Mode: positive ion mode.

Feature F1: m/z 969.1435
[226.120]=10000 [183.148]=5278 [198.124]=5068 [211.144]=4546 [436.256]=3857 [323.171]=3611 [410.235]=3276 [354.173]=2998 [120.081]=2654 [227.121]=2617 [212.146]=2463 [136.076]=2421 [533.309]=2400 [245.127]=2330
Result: By mass alone: 136.076 C8H10NO+, 120.081 C8H10N+. Commonly read as 136.076 (tyrosine immonium), 120.081 (phenylalanine immonium), though other structures fit. It comes off at 4.9 min.

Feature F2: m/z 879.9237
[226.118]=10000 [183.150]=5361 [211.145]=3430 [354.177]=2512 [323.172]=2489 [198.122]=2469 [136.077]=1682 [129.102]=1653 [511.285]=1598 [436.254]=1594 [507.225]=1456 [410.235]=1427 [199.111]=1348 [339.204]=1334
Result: No annotation. It comes off at 4.9 min.

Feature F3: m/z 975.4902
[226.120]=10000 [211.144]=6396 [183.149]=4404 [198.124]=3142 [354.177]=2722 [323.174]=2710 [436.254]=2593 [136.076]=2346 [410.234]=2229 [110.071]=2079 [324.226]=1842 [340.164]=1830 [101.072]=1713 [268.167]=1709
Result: By mass alone: 101.072 C4H9N2O+. It comes off at 5.0 min.

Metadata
Organism: Homo sapiens
Mass spectrometer: maXis
Study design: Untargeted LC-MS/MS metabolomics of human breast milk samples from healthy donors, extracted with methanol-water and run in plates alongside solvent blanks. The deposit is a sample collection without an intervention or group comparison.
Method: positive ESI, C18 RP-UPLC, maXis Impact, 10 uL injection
Material: breast milk
Extract: methanol-water (4:1)
Clinical group: healthy
Accession: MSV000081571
